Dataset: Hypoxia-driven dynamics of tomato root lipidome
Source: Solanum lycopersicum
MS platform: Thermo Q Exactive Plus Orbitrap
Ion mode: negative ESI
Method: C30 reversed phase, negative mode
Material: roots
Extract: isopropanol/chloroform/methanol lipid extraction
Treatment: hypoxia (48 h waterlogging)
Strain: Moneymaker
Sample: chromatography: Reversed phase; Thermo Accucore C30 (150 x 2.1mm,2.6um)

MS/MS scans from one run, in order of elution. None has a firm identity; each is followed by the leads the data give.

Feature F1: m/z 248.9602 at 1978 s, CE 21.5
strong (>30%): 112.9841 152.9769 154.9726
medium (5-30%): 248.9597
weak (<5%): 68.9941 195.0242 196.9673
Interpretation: Reads as inorganic or metal-containing ion.

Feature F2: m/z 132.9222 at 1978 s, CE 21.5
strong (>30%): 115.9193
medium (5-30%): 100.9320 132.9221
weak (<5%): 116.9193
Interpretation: Reads as inorganic or metal-containing ion. This scan alone may not settle the call.

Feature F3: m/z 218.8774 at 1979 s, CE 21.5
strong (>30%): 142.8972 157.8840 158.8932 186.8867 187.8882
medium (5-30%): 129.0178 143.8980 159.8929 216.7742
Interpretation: Reads as inorganic or metal-containing ion.

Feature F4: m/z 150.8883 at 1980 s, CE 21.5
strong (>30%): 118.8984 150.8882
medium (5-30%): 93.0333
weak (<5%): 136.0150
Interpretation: Reads as inorganic or metal-containing ion. This scan alone may not settle the call.

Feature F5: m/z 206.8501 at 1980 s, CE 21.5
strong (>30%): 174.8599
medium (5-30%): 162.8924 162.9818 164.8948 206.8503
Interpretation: Reads as inorganic or metal-containing ion.

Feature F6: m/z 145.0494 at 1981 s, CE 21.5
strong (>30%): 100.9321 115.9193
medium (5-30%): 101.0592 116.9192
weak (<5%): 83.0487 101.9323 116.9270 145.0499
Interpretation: Reads as inorganic or metal-containing ion. The spectrum may be mixed.

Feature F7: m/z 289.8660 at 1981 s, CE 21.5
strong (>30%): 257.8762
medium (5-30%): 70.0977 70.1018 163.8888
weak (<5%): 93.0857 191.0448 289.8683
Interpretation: Reads as inorganic or metal-containing ion.

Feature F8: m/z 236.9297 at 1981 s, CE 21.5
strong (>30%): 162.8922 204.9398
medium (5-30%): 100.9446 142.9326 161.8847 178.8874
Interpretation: Reads as inorganic or metal-containing ion.

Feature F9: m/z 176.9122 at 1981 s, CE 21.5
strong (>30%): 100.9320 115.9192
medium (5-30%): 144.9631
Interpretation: Reads as inorganic or metal-containing ion. This scan alone may not settle the call.

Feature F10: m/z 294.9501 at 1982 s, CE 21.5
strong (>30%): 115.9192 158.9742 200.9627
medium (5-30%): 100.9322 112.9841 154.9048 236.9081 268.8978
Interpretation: Reads as inorganic or metal-containing ion.

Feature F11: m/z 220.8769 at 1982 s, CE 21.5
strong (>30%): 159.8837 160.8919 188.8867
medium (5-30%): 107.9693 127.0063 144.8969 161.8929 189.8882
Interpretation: Reads as inorganic or metal-containing ion.

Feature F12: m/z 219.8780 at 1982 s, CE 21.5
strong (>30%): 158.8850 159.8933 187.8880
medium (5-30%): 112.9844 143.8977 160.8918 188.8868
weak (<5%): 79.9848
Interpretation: Reads as inorganic or metal-containing ion.

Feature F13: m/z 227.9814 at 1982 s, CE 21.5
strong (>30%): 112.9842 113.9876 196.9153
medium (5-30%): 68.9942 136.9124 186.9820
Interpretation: Reads as inorganic or metal-containing ion.

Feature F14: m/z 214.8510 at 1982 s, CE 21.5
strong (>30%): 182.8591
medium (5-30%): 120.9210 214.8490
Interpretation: Reads as inorganic or metal-containing ion. This scan alone may not settle the call. The spectrum may be mixed.

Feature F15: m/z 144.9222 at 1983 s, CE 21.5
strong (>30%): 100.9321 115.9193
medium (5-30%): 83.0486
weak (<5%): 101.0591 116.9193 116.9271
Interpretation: Reads as inorganic or metal-containing ion.

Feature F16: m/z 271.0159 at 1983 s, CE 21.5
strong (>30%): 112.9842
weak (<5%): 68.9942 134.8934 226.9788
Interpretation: Reads as inorganic or metal-containing ion.

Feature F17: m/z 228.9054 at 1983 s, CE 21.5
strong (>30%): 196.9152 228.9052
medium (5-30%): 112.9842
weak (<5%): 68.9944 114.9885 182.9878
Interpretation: Reads as inorganic or metal-containing ion.

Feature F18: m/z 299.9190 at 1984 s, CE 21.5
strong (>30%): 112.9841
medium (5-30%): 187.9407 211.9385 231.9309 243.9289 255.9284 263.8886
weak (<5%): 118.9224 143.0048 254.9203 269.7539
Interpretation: Reads as inorganic or metal-containing ion.

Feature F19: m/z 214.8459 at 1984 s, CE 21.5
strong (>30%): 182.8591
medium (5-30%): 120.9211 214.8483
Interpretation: Reads as inorganic or metal-containing ion. This scan alone may not settle the call. The spectrum may be mixed.

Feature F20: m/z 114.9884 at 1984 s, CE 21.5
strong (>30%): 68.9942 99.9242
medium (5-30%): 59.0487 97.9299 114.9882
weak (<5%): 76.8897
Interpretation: Reads as inorganic or metal-containing ion. This scan alone may not settle the call. The spectrum may be mixed.

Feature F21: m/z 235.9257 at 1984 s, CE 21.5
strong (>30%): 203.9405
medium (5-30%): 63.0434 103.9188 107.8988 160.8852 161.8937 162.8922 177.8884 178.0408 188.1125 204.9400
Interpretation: Reads as inorganic or metal-containing ion.

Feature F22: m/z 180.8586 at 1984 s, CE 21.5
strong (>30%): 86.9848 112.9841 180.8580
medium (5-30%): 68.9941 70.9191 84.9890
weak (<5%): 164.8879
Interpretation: Reads as inorganic or metal-containing ion. The spectrum may be mixed.

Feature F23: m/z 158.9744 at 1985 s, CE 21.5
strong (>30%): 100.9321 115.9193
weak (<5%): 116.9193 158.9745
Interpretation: Reads as inorganic or metal-containing ion.

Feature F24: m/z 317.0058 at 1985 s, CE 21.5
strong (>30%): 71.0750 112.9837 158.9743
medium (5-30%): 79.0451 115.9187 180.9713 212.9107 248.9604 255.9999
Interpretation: Reads as inorganic or metal-containing ion.

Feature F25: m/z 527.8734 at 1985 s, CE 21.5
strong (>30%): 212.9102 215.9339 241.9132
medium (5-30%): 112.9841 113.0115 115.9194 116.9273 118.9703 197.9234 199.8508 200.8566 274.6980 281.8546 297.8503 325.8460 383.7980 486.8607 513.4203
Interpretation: Reads as inorganic or metal-containing ion.
